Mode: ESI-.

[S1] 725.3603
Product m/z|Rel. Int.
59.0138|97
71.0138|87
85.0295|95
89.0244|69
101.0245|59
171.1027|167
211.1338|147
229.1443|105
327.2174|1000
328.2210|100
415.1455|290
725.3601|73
Best ion formula, uncertain: C33H57O17-. Estimated probability 0.56. CE 27.5.

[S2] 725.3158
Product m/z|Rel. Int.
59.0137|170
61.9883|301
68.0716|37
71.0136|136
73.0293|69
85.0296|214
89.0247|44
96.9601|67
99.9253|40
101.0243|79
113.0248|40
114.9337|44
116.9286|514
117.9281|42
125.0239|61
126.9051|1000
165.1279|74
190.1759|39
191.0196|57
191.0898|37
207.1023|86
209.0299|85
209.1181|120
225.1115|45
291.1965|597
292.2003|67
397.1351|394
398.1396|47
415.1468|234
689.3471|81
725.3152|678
Fragments with one fitting formula: 101.0243 C4H5O3-, 85.0296 C4H5O2-, 73.0293 C3H5O2-, 71.0136 C3H3O2-, 59.0137 C2H3O2-. No formula scored well. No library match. CE 27.5.

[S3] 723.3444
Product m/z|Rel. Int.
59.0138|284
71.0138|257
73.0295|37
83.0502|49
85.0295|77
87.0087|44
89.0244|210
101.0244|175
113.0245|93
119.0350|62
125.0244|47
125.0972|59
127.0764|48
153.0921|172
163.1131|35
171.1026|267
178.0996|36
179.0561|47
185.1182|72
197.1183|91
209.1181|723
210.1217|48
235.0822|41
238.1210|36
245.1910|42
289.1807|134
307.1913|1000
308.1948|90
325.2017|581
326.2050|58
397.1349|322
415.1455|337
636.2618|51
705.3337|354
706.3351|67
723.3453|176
Neutral losses: H2O to 705.3337. Best ion formula, uncertain: C33H55O17-. Estimated probability 0.81. CE 27.5.

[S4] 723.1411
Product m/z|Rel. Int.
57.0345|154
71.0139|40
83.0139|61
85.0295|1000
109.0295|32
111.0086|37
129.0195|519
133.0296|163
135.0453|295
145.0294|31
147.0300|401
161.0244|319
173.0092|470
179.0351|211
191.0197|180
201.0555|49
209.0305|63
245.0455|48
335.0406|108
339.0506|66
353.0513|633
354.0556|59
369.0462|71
Best ion formula, uncertain: C31H31O20-. Estimated probability 0.57. CE 27.5.

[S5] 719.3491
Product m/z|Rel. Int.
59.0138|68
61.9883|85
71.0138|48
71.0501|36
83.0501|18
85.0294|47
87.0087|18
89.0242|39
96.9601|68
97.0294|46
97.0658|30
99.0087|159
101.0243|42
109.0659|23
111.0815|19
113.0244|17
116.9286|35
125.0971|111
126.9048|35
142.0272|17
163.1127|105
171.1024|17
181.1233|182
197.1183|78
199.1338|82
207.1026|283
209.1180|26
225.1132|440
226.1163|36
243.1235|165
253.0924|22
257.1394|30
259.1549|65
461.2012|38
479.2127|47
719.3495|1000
Fragments with one fitting formula: 125.0971 C8H13O-, 99.0087 C4H3O3-, 85.0294 C4H5O2-, 71.0138 C3H3O2-, 59.0138 C2H3O2-. No formula scored well. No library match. CE 27.5.

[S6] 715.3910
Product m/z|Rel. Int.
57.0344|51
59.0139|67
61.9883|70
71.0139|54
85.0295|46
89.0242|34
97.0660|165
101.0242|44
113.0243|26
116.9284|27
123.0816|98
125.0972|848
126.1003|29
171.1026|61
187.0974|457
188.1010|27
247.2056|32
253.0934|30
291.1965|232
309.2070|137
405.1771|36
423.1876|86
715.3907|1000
Formula candidates: C36H59O14- 0.89. Assuming C36H59O14-: peaks explained: 291.1965 C18H27O3-, 187.0974 C9H15O4-, 125.0972 C8H13O-. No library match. CE 27.5.

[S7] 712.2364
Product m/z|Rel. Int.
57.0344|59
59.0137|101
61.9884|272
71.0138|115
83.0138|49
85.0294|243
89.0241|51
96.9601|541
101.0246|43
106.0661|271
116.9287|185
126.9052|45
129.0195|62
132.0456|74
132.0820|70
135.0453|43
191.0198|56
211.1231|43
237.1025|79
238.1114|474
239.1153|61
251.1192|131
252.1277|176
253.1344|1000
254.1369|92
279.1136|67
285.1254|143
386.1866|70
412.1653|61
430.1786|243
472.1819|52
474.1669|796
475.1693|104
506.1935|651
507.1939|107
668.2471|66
Fragments with one fitting formula: 132.0820 C9H10N-, 106.0661 C7H8N-, 85.0294 C4H5O2-, 71.0138 C3H3O2-, 59.0137 C2H3O2-. No formula scored well. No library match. CE 27.5.

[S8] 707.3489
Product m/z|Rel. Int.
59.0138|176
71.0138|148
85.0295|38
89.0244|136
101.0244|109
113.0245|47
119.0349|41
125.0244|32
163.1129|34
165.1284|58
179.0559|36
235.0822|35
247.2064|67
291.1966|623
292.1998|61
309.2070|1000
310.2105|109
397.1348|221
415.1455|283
Fragments: 415.1455 C15H27O13-, 309.2070 C18H29O4-, 291.1966 C18H27O3-. Best ion formula, uncertain: C33H55O16-. Estimated probability 0.68. CE 27.5.

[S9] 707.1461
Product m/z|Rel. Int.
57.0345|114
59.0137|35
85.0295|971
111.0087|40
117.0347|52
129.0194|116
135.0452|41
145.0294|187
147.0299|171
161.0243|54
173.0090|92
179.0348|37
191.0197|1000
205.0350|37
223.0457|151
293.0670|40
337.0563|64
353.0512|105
Fragments with one fitting formula: 85.0295 C4H5O2-, 57.0345 C3H5O-. No formula scored well. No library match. CE 27.5.

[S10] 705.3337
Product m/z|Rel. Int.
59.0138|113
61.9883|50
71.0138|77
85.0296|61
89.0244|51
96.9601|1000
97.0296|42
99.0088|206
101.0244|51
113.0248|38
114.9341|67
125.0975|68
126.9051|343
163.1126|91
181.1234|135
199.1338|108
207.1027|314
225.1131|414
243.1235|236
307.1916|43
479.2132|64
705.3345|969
Main product ions: 243.1235 C12H19O5-, 225.1131 C12H17O4-, 207.1027 C12H15O3-, 181.1234 C11H17O2-, 99.0088 C4H3O3-, 59.0138 C2H3O2-. Likely formula C33H54O16 ([M-H]-, ion C33H53O16-). Estimated probability 0.93. CE 27.5.

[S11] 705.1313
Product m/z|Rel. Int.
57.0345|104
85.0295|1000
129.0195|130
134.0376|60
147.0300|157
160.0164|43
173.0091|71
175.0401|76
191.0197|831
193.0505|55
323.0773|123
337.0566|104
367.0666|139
Best ion formula, uncertain: C31H29O19-. Estimated probability 0.78. CE 27.5.

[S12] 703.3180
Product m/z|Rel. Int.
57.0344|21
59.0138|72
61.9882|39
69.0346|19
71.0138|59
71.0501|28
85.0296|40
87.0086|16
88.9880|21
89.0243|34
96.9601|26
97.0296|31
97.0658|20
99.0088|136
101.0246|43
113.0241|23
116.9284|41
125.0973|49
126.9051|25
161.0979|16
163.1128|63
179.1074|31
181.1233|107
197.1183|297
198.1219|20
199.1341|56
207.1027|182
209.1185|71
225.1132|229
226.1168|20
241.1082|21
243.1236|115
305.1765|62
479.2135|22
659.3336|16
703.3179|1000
Best ion formula, uncertain: C33H51O16-. Estimated probability 0.81. CE 27.5.

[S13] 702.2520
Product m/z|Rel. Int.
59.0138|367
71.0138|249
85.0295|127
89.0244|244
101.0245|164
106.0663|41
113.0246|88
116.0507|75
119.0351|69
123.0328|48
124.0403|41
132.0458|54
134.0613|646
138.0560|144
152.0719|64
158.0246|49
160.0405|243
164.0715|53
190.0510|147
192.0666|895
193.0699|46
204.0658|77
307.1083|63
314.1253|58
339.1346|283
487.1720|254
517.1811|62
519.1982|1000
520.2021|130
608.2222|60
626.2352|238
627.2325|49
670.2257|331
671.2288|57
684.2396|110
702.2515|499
Neutral losses: CH4O to 670.2257. Likely formula C33H41N3O14 ([M-H]-, ion C33H40N3O14-). Estimated probability 0.79. CE 27.5.

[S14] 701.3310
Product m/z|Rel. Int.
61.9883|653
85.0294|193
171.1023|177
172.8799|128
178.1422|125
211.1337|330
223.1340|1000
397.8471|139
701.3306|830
Fragments with one fitting formula: 85.0294 C4H5O2-. No formula scored well. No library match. CE 27.5.

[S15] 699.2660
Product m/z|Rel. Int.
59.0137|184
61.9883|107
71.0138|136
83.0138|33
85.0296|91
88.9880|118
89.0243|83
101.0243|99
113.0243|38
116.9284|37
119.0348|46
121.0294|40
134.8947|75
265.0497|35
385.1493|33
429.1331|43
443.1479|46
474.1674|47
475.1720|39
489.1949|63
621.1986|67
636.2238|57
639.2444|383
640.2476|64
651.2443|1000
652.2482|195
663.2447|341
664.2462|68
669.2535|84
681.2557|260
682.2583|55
Neutral losses: H2O to 681.2557, 2 H2O to 663.2447. Fragments: 681.2557 C36H41O13-, 663.2447 C36H39O12-, 651.2443 C35H39O12-, 639.2444 C34H39O12-, 71.0138 C3H3O2-, 59.0137 C2H3O2-. Best ion formula, uncertain: C36H43O14-. Estimated probability 0.86. CE 27.5.

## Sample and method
Study organism: Begonia cucullata
Mass spectrometer: Q Exactive
Title: Reference metabolome of Begonia cucullata, several tissues, redundant spectra removed
